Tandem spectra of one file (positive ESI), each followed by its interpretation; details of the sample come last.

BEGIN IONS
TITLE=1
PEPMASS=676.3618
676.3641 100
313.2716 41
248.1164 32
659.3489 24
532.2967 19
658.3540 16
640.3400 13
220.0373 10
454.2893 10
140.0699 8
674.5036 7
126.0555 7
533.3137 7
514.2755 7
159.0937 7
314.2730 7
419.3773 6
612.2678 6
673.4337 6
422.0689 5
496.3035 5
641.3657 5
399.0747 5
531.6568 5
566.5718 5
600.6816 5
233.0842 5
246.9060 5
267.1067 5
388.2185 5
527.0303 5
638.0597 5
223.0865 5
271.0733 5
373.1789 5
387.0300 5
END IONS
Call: Losses from the precursor: H2O to 658.3540, 2 H2O to 640.3400. Retention time: 5.6 min.

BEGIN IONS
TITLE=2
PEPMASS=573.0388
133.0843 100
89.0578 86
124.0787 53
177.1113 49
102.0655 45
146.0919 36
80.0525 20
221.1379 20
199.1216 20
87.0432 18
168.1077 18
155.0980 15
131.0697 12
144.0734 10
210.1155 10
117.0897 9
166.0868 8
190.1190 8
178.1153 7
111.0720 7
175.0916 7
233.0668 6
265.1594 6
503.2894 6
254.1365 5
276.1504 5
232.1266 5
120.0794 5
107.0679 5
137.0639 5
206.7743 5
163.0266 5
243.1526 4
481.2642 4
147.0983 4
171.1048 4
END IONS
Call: Fragments with one fitting formula: 102.0655 C3H8N3O+, 87.0432 C4H7O2+. Retention time: 4.4 min.

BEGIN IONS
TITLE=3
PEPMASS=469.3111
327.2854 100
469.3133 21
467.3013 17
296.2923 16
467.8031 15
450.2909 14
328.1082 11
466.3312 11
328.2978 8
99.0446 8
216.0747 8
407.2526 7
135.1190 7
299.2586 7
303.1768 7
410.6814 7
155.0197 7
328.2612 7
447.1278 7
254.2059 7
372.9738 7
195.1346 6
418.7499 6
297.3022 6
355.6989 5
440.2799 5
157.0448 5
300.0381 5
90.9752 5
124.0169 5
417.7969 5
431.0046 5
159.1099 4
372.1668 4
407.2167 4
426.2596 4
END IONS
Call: Best ion formula, uncertain: C22H47NO7P+. The selected precursor is its M+1 isotope peak. Retention time: 6.2 min.

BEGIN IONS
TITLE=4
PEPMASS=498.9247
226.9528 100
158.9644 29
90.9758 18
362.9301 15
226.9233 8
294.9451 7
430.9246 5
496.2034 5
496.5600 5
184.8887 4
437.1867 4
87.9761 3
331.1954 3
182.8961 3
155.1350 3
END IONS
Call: Reads as inorganic or metal-containing ion. (p = 0.80). Retention time: 10.5 min.

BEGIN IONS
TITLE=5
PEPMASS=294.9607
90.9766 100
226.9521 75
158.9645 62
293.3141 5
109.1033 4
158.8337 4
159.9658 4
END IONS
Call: Reads as inorganic or metal-containing ion. (p = 0.80). Retention time: 10.1 min.

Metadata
Species: Homo sapiens
Instrument: impact
Extract: ethanol-water (9:1)
Method: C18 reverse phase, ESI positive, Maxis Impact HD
Material: feces
Clinical group: healthy
Time: day 12
Title: Malawi Legume Study
